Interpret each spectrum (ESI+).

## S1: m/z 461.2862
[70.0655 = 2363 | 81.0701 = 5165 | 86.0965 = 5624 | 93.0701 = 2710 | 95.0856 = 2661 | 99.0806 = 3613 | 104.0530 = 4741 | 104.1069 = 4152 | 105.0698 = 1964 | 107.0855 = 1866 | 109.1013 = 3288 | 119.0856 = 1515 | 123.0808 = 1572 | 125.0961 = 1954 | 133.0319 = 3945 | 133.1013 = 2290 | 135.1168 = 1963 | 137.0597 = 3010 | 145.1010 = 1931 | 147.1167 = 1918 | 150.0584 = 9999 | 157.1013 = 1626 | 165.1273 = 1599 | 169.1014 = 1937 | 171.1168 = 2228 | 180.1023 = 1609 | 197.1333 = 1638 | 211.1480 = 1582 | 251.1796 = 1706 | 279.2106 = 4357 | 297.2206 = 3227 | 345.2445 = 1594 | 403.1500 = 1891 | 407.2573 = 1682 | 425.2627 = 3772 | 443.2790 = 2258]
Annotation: Fragments with one fitting formula: 171.1168 C13H15+, 169.1014 C13H13+, 157.1013 C12H13+, 147.1167 C11H15+, 145.1010 C11H13+, 135.1168 C10H15+, 133.1013 C10H13+, 123.0808 C8H11O+, 119.0856 C9H11+, 109.1013 C8H13+, 107.0855 C8H11+, 105.0698 C8H9+, 104.1069 C5H14NO+, 95.0856 C7H11+, 93.0701 C7H9+, 86.0965 C5H12N+, 81.0701 C6H9+, 70.0655 C4H8N+. Possible markers: 104.1069 (choline), 86.0965 (leucine or isoleucine immonium), 70.0655 (proline immonium). Candidate ion formulas, none certain: C26H41N2O3S+ (score 0.14, explains 96%). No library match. RT 3.0 min.

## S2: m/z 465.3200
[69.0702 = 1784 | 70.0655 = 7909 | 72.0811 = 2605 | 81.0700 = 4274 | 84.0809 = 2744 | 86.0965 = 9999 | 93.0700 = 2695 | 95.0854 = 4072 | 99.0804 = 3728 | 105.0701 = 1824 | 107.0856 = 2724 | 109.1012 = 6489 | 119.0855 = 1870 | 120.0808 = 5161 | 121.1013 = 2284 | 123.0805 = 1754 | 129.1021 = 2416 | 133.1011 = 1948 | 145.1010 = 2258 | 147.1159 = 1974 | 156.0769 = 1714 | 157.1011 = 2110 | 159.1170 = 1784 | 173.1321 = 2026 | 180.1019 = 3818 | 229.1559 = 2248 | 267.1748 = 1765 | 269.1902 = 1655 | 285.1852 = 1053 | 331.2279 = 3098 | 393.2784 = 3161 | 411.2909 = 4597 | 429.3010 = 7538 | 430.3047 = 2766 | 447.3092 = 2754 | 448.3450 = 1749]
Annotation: Mass differences fit H2O to 447.3092, 2 H2O to 429.3010. Fragments with one fitting formula: 173.1321 C13H17+, 159.1170 C12H15+, 157.1011 C12H13+, 145.1010 C11H13+, 133.1011 C10H13+, 121.1013 C9H13+, 120.0808 C8H10N+, 119.0855 C9H11+, 109.1012 C8H13+, 107.0856 C8H11+, 105.0701 C8H9+, 95.0854 C7H11+, 93.0700 C7H9+, 86.0965 C5H12N+, 84.0809 C5H10N+, 81.0700 C6H9+, 72.0811 C4H10N+, 70.0655 C4H8N+, 69.0702 C5H9+. Possible markers: 120.0808 (phenylalanine immonium), 86.0965 (leucine or isoleucine immonium), 84.0809 (lysine or pipecolate immonium). No formula scored well. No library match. RT 3.0 min.

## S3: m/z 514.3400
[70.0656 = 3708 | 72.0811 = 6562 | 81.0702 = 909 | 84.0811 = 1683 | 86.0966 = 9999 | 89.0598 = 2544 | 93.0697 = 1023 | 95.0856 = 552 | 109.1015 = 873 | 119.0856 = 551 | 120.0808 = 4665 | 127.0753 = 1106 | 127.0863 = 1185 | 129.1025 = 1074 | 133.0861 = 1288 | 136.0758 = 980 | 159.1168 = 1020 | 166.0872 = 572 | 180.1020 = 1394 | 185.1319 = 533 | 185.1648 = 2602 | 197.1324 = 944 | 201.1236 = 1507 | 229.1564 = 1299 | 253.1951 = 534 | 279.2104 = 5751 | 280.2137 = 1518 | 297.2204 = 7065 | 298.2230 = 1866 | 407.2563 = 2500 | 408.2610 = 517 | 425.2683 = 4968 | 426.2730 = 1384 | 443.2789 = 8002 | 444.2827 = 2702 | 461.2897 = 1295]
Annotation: Ion formula probably C27H48NO8+. This scan alone may not settle the call. RT 3.0 min.
Fragment ions: 81.0702 C6H9+; 93.0697 C7H9+; 95.0856 C7H11+; 109.1015 C8H13+; 119.0856 C9H11+; 127.0753 C7H11O2+; 159.1168 C12H15+; 166.0872 C9H12NO2+; 180.1020 C10H14NO2+; 185.1319 C14H17+; 197.1324 C15H17+; 253.1951 C19H25+; 279.2104 C21H27+; 425.2683 C27H37O4+; 443.2789 C27H39O5+; 461.2897 C27H41O6+

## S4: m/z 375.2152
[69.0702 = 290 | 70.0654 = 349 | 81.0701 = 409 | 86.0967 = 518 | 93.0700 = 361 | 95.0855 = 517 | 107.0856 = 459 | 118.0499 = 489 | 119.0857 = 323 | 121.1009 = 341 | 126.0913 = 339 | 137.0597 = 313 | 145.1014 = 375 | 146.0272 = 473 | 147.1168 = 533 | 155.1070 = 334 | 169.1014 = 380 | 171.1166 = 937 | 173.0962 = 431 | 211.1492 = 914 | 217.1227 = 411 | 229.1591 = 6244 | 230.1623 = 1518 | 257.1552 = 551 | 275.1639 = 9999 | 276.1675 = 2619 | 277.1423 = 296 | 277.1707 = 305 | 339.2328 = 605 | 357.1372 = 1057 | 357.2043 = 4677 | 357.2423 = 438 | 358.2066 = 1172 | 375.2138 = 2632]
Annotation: Ion formula probably C20H32NaO5+. This scan alone may not settle the call. RT 3.0 min.
Fragment ions: 81.0701 C6H9+; 95.0855 C7H11+; 107.0856 C8H11+; 147.1168 C11H15+; 171.1166 C13H15+; 173.0962 C12H13O+; 217.1227 C14H17O2+; 229.1591 C16H21O+; 257.1552 C17H21O2+; 275.1639 C17H23O3+; 357.2043 C20H30NaO4+; 375.2138 C20H32NaO5+ precursor

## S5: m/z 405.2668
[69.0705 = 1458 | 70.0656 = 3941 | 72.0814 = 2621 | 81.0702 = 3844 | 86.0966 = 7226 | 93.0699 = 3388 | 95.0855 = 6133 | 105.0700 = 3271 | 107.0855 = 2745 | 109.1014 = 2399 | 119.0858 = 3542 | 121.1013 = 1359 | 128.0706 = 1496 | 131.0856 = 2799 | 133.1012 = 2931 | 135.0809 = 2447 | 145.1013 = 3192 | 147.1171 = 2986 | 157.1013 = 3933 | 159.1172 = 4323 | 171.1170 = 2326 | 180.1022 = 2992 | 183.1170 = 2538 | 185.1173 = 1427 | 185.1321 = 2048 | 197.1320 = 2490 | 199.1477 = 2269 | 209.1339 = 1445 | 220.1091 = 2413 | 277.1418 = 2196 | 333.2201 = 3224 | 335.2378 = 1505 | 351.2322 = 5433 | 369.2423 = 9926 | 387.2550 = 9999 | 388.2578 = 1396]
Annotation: Mass differences fit H2O to 387.2550. Fragments with one fitting formula: 171.1170 C13H15+, 159.1172 C12H15+, 157.1013 C12H13+, 147.1171 C11H15+, 145.1013 C11H13+, 135.0809 C9H11O+, 133.1012 C10H13+, 131.0856 C10H11+, 121.1013 C9H13+, 119.0858 C9H11+, 109.1014 C8H13+, 107.0855 C8H11+, 105.0700 C8H9+, 95.0855 C7H11+, 93.0699 C7H9+, 86.0966 C5H12N+, 81.0702 C6H9+, 72.0814 C4H10N+, 70.0656 C4H8N+, 69.0705 C5H9+. Possible markers: 86.0966 (leucine or isoleucine immonium), 70.0656 (proline immonium). No formula scored well. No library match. RT 3.0 min.

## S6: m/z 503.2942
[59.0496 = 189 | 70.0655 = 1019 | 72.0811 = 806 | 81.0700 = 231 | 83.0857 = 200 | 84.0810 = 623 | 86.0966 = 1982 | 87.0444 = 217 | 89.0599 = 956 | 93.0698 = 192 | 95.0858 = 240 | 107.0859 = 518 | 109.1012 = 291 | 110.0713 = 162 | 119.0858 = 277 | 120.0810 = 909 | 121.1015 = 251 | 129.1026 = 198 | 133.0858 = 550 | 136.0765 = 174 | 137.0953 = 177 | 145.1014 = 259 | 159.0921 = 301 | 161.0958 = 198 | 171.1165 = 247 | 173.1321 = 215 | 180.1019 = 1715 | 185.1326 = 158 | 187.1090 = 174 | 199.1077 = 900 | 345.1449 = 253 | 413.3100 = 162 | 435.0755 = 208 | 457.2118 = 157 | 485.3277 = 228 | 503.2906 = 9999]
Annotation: Fragments with one fitting formula: 173.1321 C13H17+, 171.1165 C13H15+, 145.1014 C11H13+, 136.0765 C8H10NO+, 129.1026 C6H13N2O+, 121.1015 C9H13+, 120.0810 C8H10N+, 119.0858 C9H11+, 109.1012 C8H13+, 107.0859 C8H11+, 95.0858 C7H11+, 93.0698 C7H9+, 89.0599 C4H9O2+, 87.0444 C4H7O2+, 86.0966 C5H12N+, 84.0810 C5H10N+, 83.0857 C6H11+, 81.0700 C6H9+, 72.0811 C4H10N+, 70.0655 C4H8N+, 59.0496 C3H7O+. Possible markers: 120.0810 (phenylalanine immonium), 89.0599 (polyethylene glycol unit), 86.0966 (leucine or isoleucine immonium). No formula scored well. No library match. RT 3.0 min.

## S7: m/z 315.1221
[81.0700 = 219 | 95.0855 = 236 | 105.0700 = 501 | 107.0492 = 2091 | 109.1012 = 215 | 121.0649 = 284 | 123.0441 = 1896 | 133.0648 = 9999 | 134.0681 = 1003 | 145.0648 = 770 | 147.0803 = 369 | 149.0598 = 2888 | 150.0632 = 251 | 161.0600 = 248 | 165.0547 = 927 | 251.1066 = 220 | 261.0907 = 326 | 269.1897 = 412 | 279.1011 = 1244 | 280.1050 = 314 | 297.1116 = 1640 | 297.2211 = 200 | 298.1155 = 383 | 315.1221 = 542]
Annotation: [M+H]+ of C18H18O5; a weak lead is 6-Hydroxyenterolactone, O=C1OCC(Cc2cccc(O)c2)C1Cc1cc(O)ccc1O or something close to it. Class: Furanoid lignans. RT 3.0 min.
Fragment ions: 105.0700 C8H9+; 107.0492 C7H7O+; 123.0441 C7H7O2+; 133.0648 C9H9O+; 145.0648 C10H9O+; 149.0598 C9H9O2+; 165.0547 C9H9O3+; 279.1011 C18H15O3+; 297.1116 C18H17O4+; 315.1221 C18H19O5+ precursor
Ranked candidates for C18H18O5 [M+H]+: 5-Hydroxyenterolactone, O=C1OCC(Cc2cccc(O)c2)C1Cc1cc(O)cc(O)c1 (0.26); 4'-Hydroxyenterolactone, O=C1OCC(Cc2ccc(O)c(O)c2)C1Cc1cccc(O)c1 (0.10); 4-Hydroxyenterolactone, O=C1OCC(Cc2cccc(O)c2)C1Cc1ccc(O)c(O)c1 (0.08); 6'-Hydroxyenterolactone, O=C1OCC(Cc2cc(O)ccc2O)C1Cc1cccc(O)c1 (0.04); 6-Hydroxyenterolactone, O=C1OCC(Cc2cccc(O)c2)C1Cc1cc(O)ccc1O (0.04); other (0.48)

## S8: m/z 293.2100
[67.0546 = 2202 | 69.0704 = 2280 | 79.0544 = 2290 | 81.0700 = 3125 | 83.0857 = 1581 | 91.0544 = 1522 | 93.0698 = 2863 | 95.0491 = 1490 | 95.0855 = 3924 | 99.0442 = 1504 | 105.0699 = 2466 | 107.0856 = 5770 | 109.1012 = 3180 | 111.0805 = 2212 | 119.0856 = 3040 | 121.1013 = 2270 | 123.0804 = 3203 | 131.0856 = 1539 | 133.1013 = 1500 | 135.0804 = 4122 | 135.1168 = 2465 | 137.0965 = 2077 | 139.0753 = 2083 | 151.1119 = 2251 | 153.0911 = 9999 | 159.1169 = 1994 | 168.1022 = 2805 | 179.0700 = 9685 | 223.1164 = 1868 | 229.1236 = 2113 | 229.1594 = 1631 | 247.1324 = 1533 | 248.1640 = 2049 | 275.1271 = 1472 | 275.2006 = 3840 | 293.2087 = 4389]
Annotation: Ion formula probably C18H29O3+. RT 3.0 min.
Fragment ions: 67.0546 C5H7+; 69.0704 C5H9+; 79.0544 C6H7+; 81.0700 C6H9+; 83.0857 C6H11+; 91.0544 C7H7+; 93.0698 C7H9+; 95.0491 C6H7O+; 95.0855 C7H11+; 99.0442 C5H7O2+; 105.0699 C8H9+; 107.0856 C8H11+; 109.1012 C8H13+; 111.0805 C7H11O+; 119.0856 C9H11+; 121.1013 C9H13+; 123.0804 C8H11O+; 131.0856 C10H11+; 133.1013 C10H13+; 135.0804 C9H11O+; 135.1168 C10H15+; 137.0965 C9H13O+; 139.0753 C8H11O2+; 151.1119 C10H15O+; 153.0911 C9H13O2+; 159.1169 C12H15+; 179.0700 C10H11O3+; 229.1594 C16H21O+; 275.2006 C18H27O2+; 293.2087 C18H29O3+ precursor

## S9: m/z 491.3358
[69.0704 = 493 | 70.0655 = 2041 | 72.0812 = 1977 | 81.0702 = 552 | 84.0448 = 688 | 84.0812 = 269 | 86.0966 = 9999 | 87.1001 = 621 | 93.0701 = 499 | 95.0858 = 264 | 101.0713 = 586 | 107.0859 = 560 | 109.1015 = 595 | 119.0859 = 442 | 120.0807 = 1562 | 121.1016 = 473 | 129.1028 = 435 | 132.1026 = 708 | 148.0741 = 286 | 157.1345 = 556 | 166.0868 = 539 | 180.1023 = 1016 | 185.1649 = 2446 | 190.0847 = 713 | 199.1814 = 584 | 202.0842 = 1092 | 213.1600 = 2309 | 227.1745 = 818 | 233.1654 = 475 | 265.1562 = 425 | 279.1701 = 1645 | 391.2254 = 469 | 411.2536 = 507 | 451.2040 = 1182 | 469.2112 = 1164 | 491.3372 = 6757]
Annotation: Fragments with one fitting formula: 157.1345 C8H17N2O+, 132.1026 C6H14NO2+, 120.0807 C8H10N+, 109.1015 C8H13+, 107.0859 C8H11+, 101.0713 C4H9N2O+, 86.0966 C5H12N+, 84.0448 C4H6NO+, 81.0702 C6H9+, 72.0812 C4H10N+, 70.0655 C4H8N+. Possible markers: 120.0807 (phenylalanine immonium), 86.0966 (leucine or isoleucine immonium), 70.0655 (proline immonium). No formula scored well. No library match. RT 3.1 min.

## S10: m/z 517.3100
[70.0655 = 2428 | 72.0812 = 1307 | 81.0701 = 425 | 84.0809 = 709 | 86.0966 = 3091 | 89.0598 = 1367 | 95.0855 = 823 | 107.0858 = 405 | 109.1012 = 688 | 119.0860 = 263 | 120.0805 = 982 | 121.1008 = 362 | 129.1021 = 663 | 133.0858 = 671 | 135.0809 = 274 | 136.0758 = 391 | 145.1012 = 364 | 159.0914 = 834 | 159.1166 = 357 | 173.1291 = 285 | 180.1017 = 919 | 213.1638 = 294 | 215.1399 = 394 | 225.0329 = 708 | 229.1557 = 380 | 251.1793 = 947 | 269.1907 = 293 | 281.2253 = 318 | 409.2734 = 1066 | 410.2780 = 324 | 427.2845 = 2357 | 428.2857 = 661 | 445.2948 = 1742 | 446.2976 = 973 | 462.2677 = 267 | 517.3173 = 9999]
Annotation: Fragments with one fitting formula: 159.1166 C12H15+, 159.0914 C10H11N2+, 145.1012 C11H13+, 135.0809 C9H11O+, 121.1008 C9H13+, 120.0805 C8H10N+, 119.0860 C9H11+, 109.1012 C8H13+, 107.0858 C8H11+, 95.0855 C7H11+, 89.0598 C4H9O2+, 86.0966 C5H12N+, 84.0809 C5H10N+, 81.0701 C6H9+, 72.0812 C4H10N+, 70.0655 C4H8N+. Possible markers: 159.0914 (tryptophan immonium), 120.0805 (phenylalanine immonium), 89.0598 (polyethylene glycol unit). No formula scored well. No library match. RT 3.1 min.

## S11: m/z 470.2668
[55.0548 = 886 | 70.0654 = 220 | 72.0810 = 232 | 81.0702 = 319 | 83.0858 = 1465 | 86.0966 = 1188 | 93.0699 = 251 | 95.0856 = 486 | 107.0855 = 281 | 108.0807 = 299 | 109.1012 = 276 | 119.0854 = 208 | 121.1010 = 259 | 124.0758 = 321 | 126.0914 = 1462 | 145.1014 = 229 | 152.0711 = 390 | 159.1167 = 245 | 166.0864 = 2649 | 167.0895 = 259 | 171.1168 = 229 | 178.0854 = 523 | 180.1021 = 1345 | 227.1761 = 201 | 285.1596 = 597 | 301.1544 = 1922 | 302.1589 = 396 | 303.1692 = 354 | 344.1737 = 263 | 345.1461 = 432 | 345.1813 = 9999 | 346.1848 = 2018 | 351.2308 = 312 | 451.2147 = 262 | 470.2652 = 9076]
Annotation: Fragments with one fitting formula: 86.0966 C5H12N+, 83.0858 C6H11+, 55.0548 C4H7+. No formula scored well. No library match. RT 3.1 min.

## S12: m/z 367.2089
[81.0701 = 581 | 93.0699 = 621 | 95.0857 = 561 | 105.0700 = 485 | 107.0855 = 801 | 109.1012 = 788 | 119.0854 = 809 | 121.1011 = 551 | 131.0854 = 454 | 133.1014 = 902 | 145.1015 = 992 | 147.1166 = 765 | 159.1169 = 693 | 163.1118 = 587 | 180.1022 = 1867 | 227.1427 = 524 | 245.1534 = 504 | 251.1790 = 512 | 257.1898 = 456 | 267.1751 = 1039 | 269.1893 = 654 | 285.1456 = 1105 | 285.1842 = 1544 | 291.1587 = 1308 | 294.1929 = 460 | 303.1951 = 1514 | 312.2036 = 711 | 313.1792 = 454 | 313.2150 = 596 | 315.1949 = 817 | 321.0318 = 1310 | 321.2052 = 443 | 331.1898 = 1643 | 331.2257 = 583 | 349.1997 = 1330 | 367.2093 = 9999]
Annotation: Mass differences fit H2O to 349.1997, CH2O2 to 321.2052. Fragments with one fitting formula: 159.1169 C12H15+, 147.1166 C11H15+, 145.1015 C11H13+, 133.1014 C10H13+, 131.0854 C10H11+, 121.1011 C9H13+, 119.0854 C9H11+, 109.1012 C8H13+, 107.0855 C8H11+, 105.0700 C8H9+, 95.0857 C7H11+, 93.0699 C7H9+, 81.0701 C6H9+. No formula scored well. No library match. RT 3.1 min.

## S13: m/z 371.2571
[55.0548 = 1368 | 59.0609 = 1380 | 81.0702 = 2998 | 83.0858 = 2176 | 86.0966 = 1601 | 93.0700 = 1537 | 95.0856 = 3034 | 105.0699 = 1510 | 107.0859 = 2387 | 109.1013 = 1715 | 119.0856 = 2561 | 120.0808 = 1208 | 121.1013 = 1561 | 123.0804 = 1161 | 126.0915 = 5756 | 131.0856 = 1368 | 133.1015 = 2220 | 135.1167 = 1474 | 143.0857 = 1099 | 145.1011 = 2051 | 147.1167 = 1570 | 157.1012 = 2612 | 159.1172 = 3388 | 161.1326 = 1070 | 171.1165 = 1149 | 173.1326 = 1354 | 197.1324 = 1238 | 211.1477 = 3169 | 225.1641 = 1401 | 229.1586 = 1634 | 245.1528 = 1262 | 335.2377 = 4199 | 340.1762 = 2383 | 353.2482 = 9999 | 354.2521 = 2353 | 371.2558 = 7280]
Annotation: Mass differences fit H2O to 353.2482, 2 H2O to 335.2377. Fragments with one fitting formula: 173.1326 C13H17+, 171.1165 C13H15+, 161.1326 C12H17+, 159.1172 C12H15+, 157.1012 C12H13+, 147.1167 C11H15+, 145.1011 C11H13+, 143.0857 C11H11+, 135.1167 C10H15+, 133.1015 C10H13+, 131.0856 C10H11+, 121.1013 C9H13+, 120.0808 C8H10N+, 119.0856 C9H11+, 109.1013 C8H13+, 107.0859 C8H11+, 105.0699 C8H9+, 95.0856 C7H11+, 93.0700 C7H9+, 86.0966 C5H12N+, 83.0858 C6H11+, 81.0702 C6H9+, 59.0609 C2H7N2+, 55.0548 C4H7+. Possible markers: 86.0966 (leucine or isoleucine immonium). No formula scored well. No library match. RT 3.1 min.

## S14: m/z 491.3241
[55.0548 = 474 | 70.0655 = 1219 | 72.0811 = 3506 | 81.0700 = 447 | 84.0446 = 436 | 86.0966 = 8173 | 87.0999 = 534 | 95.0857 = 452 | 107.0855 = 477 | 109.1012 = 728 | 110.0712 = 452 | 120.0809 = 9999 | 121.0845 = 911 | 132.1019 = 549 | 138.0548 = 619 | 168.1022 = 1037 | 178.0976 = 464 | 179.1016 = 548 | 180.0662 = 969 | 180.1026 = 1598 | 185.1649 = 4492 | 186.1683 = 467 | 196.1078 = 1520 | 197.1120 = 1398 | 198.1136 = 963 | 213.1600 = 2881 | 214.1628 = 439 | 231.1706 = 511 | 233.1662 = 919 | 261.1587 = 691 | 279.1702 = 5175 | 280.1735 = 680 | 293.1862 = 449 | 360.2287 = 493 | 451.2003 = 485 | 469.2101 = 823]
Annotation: [M+H]+ of C26H42N4O5; a weak lead is CC(C)CC(N)C(=O)NC(CC(C)C)C(=O)NC(C(=O)NC(Cc1ccccc1)C(=O)O)C(C)C or something close to it. Class: Polypeptides. RT 3.1 min.
Fragment ions: 55.0548 C4H7+; 70.0655 C4H8N+; 72.0811 C4H10N+; 81.0700 C6H9+; 84.0446 C4H6NO+; 86.0966 C5H12N+; 95.0857 C7H11+; 107.0855 C8H11+; 109.1012 C8H13+; 110.0712 C5H8N3+; 120.0809 C8H10N+; 132.1019 C6H14NO2+; 138.0548 C7H8NO2+; 168.1022 C9H14NO2+; 178.0976 C9H12N3O+; 180.0662 C9H10NO3+; 180.1026 C10H14NO2+; 185.1649 C10H21N2O+; 196.1078 C9H14N3O2+; 198.1136 C10H16NO3+; 213.1600 C11H21N2O2+; 231.1706 C11H23N2O3+; 233.1662 C14H21N2O+; 261.1587 C15H21N2O2+; 279.1702 C15H23N2O3+; 293.1862 C16H25N2O3+; 360.2287 C20H30N3O3+

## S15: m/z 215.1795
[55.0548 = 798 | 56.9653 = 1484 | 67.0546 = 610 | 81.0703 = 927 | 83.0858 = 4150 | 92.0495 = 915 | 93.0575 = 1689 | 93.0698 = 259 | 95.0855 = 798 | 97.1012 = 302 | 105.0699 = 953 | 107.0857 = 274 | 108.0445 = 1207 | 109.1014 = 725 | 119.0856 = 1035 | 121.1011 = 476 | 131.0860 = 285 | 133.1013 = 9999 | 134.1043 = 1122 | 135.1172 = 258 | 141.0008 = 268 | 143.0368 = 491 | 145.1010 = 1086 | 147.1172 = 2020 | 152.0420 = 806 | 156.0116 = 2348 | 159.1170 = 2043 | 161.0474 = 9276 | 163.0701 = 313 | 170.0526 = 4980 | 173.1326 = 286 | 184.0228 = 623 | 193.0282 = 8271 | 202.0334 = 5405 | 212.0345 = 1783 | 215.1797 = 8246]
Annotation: The ion is C16H23+. This scan alone may not settle the call. Much of the strong signal is not assigned to this ion. RT 3.1 min.

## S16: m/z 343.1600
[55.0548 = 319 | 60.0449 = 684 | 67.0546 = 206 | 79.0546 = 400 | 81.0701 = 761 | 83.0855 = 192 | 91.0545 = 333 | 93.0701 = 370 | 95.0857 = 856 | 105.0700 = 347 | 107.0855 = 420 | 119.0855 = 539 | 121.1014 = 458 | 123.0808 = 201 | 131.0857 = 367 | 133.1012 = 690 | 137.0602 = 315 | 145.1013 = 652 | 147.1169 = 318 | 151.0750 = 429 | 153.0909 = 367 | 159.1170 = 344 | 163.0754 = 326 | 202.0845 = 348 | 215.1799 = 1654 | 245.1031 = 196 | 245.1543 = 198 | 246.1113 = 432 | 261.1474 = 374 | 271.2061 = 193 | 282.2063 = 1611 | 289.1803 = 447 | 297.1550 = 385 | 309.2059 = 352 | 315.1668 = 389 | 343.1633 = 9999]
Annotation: Mass differences fit CO to 315.1668, CH2O2 to 297.1550. Fragments with one fitting formula: 133.1012 C10H13+, 131.0857 C10H11+, 121.1014 C9H13+, 119.0855 C9H11+, 107.0855 C8H11+, 105.0700 C8H9+, 95.0857 C7H11+, 93.0701 C7H9+, 91.0545 C7H7+, 83.0855 C6H11+, 81.0701 C6H9+, 79.0546 C6H7+, 67.0546 C5H7+, 60.0449 C2H6NO+, 55.0548 C4H7+. Possible markers: 91.0545 (benzyl or tropylium). No formula scored well. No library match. RT 3.1 min.

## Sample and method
Species: Rattus norvegicus
MS platform: Q Exactive
This injection: material: feces
Title: ONR RatStudy
